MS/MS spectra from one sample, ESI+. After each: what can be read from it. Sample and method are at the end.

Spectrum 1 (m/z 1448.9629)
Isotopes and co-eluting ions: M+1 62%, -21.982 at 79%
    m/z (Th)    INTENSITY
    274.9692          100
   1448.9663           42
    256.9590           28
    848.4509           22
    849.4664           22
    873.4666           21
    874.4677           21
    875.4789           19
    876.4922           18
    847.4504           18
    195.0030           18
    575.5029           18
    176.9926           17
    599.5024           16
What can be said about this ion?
Tentative composition C79H142NaO17P2+. The selected precursor is its M+1 isotope peak. RT = 9.3 min Energy setting: 40.

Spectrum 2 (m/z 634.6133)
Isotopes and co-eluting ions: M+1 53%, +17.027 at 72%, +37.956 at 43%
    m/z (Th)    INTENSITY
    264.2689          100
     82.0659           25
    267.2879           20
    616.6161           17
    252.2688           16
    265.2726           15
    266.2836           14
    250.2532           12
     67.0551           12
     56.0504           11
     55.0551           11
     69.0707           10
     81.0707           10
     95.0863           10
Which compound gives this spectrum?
The ion is C41H80NO3+. Another ion of the same compound would help confirm this. RT = 7.8 min Energy setting: 40.

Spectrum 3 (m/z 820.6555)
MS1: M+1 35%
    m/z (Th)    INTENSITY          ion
    184.0735          100
     86.0972           29    C5H12N+
    125.0001           20
    185.0770            7
     60.0816            6    C3H10N+
    186.0780            5
     71.0738            3
     98.9848            3
    104.1076            2
Best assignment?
Tentative composition C47H92NNaO6P+. Another ion of the same compound would help confirm this. Estimated probability 0.54. RT = 7.0 min Energy setting: 40.

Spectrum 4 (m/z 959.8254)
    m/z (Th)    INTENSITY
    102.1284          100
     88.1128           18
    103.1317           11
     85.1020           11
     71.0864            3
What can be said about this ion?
Fragments with one fitting formula: 102.1284 C6H16N+, 88.1128 C5H14N+, 85.1020 C6H13+. The spectrum may be mixed. RT = 10.7 min Energy setting: 40.

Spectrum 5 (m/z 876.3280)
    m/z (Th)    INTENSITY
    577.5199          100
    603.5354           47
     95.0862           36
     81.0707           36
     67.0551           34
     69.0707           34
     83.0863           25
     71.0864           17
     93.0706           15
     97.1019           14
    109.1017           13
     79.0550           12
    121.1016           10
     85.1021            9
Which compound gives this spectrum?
Fragments with one fitting formula: 121.1016 C9H13+, 109.1017 C8H13+, 97.1019 C7H13+, 95.0862 C7H11+, 93.0706 C7H9+, 85.1021 C6H13+, 83.0863 C6H11+, 81.0707 C6H9+, 79.0550 C6H7+, 71.0864 C5H11+, 69.0707 C5H9+, 67.0551 C5H7+. The spectrum may be mixed. RT = 10.9 min Energy setting: 40.

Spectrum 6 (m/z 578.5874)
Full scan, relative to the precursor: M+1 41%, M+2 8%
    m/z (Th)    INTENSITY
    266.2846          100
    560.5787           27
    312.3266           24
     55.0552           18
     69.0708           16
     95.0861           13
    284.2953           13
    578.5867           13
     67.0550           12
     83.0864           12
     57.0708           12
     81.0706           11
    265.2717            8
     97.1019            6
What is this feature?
C38H76NO2+; most likely C38H75NO2 as [M+H]+. No structure assigned. RT = 7.2 min Energy setting: 40.

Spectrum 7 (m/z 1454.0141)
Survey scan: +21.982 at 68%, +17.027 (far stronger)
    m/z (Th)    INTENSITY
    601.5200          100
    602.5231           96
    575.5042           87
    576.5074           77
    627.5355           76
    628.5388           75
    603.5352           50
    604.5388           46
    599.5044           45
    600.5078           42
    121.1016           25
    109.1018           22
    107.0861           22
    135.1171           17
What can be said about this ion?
Fragments with one fitting formula: 121.1016 C9H13+, 109.1018 C8H13+, 107.0861 C8H11+. RT = 9.8 min Energy setting: 40.

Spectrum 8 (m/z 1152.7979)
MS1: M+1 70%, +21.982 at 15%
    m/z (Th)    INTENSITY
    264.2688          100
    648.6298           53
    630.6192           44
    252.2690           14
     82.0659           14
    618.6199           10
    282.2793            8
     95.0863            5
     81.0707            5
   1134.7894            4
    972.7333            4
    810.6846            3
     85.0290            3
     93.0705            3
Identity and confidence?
C60H114NO19+; most likely C60H113NO19 as [M+H]+. No structure assigned. RT = 7.2 min Energy setting: 40.

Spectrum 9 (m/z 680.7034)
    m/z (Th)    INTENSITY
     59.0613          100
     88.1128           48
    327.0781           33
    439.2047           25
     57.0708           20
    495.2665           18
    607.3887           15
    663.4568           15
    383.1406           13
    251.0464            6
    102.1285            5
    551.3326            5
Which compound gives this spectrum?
Fragments with one fitting formula: 102.1285 C6H16N+, 88.1128 C5H14N+, 59.0613 C2H7N2+. The spectrum may be mixed. RT = 8.7 min Energy setting: 40.

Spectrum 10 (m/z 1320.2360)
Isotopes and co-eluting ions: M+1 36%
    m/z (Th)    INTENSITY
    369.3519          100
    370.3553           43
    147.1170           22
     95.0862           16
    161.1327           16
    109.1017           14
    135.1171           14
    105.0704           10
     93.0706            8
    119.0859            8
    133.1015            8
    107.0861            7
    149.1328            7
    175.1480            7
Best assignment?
Fragments with one fitting formula: 133.1015 C10H13+, 119.0859 C9H11+, 109.1017 C8H13+, 107.0861 C8H11+, 105.0704 C8H9+, 95.0862 C7H11+, 93.0706 C7H9+. RT = 11.0 min Energy setting: 40.

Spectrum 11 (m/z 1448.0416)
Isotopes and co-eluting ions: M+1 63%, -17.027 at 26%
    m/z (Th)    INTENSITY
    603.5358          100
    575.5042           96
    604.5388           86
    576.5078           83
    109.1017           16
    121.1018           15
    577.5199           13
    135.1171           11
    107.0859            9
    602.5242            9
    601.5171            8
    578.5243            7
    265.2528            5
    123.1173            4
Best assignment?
The ion is C79H150NO17P2+. The selected precursor is its M+1 isotope peak. RT = 10.2 min Energy setting: 40.

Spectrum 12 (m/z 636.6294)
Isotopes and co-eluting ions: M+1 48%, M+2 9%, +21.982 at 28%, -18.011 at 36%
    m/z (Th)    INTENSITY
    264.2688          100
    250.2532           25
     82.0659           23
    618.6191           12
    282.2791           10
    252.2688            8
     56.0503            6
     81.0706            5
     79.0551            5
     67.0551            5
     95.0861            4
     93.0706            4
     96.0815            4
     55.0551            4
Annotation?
The ion is C41H82NO3+. RT = 8.1 min Energy setting: 40.

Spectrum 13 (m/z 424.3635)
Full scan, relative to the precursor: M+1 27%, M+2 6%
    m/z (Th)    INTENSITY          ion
     88.1129          100
    239.1498           19 C10H23O6+ (loss of C12H27N)
     89.0607           14
    133.0861           10
    301.7945            8
     57.0713            6
    246.1441            5
     50.9116            5
    104.0595            5
    137.1696            5
Annotation?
Tentative composition C22H50NO6+. Estimated probability 0.86. RT = 8.9 min Energy setting: 40.

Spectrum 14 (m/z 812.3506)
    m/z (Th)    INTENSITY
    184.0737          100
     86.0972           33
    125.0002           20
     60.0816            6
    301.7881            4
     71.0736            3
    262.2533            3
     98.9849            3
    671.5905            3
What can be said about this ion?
Fragments with one fitting formula: 86.0972 C5H12N+, 60.0816 C3H10N+. The spectrum may be mixed. RT = 6.9 min Energy setting: 40.

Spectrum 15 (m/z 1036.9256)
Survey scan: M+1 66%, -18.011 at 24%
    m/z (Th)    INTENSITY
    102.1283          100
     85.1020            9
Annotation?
Fragments with one fitting formula: 102.1283 C6H16N+, 85.1020 C6H13+. RT = 10.9 min Energy setting: 40.

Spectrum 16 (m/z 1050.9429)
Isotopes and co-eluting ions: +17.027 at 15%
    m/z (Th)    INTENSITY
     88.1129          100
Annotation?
Tentative composition C68H124NO6+. Estimated probability 0.64. RT = 11.2 min Energy setting: 40.

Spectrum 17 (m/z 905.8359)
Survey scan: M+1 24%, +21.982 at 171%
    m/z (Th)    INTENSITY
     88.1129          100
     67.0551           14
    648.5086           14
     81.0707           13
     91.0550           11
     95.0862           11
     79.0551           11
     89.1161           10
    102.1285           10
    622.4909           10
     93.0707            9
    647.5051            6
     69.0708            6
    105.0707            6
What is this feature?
Tentative composition C57H110NO6+. The selected precursor is its M+1 isotope peak. Estimated probability 0.90. RT = 10.4 min Energy setting: 40.

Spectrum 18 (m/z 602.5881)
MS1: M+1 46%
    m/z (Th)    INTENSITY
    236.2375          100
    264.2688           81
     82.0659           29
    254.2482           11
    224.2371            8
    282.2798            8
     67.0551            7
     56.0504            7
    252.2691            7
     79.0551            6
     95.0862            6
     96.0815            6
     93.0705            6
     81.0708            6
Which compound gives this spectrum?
The ion is C40H76NO2+. RT = 7.2 min Energy setting: 40.

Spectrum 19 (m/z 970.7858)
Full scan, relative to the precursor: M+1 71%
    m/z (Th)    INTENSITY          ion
    625.5199          100
     91.0550           98      C7H7+
     81.0707           64      C6H9+
     79.0551           62      C6H7+
     93.0706           52      C7H9+
     95.0862           50     C7H11+
    105.0705           47      C8H9+
    131.0859           40    C10H11+
    117.0704           37      C9H9+
    119.0860           34     C9H11+
     69.0708           27      C5H9+
    623.5057           25  C41H67O4+
    121.1016           25     C9H13+
    107.0860           24     C8H11+
Annotation?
The ion is C63H104NO6+. Likely class: Glycerolipids. Estimated probability 1.00. RT = 9.8 min Energy setting: 40.

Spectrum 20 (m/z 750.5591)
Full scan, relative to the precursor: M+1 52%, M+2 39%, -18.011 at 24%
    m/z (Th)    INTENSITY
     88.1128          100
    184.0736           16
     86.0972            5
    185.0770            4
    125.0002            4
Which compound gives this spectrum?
Fragments with one fitting formula: 88.1128 C5H14N+, 86.0972 C5H12N+. RT = 6.8 min Energy setting: 40.

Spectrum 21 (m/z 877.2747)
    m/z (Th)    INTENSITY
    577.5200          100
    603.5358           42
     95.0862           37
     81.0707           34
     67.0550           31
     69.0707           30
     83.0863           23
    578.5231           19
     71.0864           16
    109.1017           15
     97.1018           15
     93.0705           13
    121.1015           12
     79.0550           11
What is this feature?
Fragments with one fitting formula: 121.1015 C9H13+, 109.1017 C8H13+, 97.1018 C7H13+, 95.0862 C7H11+, 93.0705 C7H9+, 83.0863 C6H11+, 81.0707 C6H9+, 79.0550 C6H7+, 71.0864 C5H11+, 69.0707 C5H9+, 67.0550 C5H7+. The spectrum may be mixed. RT = 11.0 min Energy setting: 40.

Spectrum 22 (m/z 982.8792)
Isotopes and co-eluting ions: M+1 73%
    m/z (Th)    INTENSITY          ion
    683.5983          100
     81.0707           94      C6H9+
     95.0862           81     C7H11+
     69.0708           54      C5H9+
     93.0706           50      C7H9+
     79.0550           49      C6H7+
    603.5354           46
     83.0863           38     C6H11+
    121.1016           31     C9H13+
    109.1017           30     C8H13+
    685.6144           28
    711.6288           27
     91.0549           25      C7H7+
    107.0861           24     C8H11+
What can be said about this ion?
The ion is C63H116NO6+. Estimated probability 0.99. RT = 11.4 min Energy setting: 40.

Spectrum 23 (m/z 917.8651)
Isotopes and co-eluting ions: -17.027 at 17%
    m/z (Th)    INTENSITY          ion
     71.0864          100     C5H11+
    565.5483           72
     85.1020           47     C6H13+
    564.5439           44
     69.0708           41      C5H9+
    566.5505           40
     83.0863           33     C6H11+
    618.5826           32
     93.0707           29      C7H9+
     95.0862           29     C7H11+
    617.5776           27 C40H75NO3+•
     81.0707           26      C6H9+
     67.0552           25      C5H7+
     72.0898           23
Which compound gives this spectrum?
Tentative composition C58H113N2O5+. Another ion of the same compound would help confirm this. Estimated probability 0.88. RT = 11.6 min Energy setting: 40.

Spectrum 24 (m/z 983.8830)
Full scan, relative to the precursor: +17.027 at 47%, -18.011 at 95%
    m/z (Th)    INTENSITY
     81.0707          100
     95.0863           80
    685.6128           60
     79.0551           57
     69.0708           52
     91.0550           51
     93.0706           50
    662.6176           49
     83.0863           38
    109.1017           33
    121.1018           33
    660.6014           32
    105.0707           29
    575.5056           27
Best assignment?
Tentative composition C63H116NO6+. RT = 11.6 min Energy setting: 40.

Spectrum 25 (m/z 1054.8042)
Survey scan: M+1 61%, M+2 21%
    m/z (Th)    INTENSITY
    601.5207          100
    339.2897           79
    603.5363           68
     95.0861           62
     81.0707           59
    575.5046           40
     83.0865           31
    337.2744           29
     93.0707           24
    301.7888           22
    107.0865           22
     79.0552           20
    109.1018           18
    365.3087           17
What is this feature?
Fragments with one fitting formula: 109.1018 C8H13+, 107.0865 C8H11+, 95.0861 C7H11+, 93.0707 C7H9+, 83.0865 C6H11+, 81.0707 C6H9+, 79.0552 C6H7+. RT = 8.2 min Energy setting: 40.

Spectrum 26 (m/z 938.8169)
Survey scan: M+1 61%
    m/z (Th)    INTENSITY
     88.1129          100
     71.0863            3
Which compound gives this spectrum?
Tentative composition C60H108NO6+. Estimated probability 0.58. RT = 9.6 min Energy setting: 40.

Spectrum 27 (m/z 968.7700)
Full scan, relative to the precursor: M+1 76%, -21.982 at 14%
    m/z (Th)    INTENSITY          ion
    623.5045          100
     91.0550           55      C7H7+
     67.0551           35      C5H7+
     79.0550           34      C6H7+
     81.0707           26      C6H9+
    131.0859           26    C10H11+
     95.0863           25     C7H11+
     93.0705           25      C7H9+
    105.0704           24      C8H9+
    117.0703           20      C9H9+
    119.0860           18     C9H11+
    129.0703           14     C10H9+
     71.0864           13     C5H11+
    145.1013           12    C11H13+
Identity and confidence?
The ion is C63H102NO6+. Estimated probability 1.00. RT = 9.6 min Energy setting: 40.

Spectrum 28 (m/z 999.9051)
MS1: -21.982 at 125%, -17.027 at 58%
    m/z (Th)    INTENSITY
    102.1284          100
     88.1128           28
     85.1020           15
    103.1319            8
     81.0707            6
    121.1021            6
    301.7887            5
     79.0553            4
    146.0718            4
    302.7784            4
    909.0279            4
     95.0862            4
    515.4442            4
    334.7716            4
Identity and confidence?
Fragments with one fitting formula: 121.1021 C9H13+, 102.1284 C6H16N+, 88.1128 C5H14N+, 85.1020 C6H13+, 81.0707 C6H9+. RT = 11.7 min Energy setting: 40.

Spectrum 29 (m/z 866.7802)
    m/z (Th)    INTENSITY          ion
     67.0551          100      C5H7+
     81.0707           94      C6H9+
     95.0863           76     C7H11+
     69.0708           69      C5H9+
    577.5211           62  C37H69O4+
     79.0551           54      C6H7+
     93.0707           51      C7H9+
    121.1016           48     C9H13+
     91.0550           47      C7H7+
     83.0864           47     C6H11+
    519.4417           43
    547.4722           39
    549.4897           38  C35H65O4+
    109.1017           36     C8H13+
What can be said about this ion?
Tentative composition C53H104NO7+. The call may need more than this one scan. Estimated probability 0.63. The spectrum may be mixed. RT = 9.3 min Energy setting: 40.

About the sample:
Species: Homo sapiens; Rickettsia parkeri
Mass spectrometer: Thermo Q Exactive HF hybrid Orbitrap
Sample metadata: treatment: Rickettsia parkeri infection; time: 4 days; strain: A549; material: A549 cells
Data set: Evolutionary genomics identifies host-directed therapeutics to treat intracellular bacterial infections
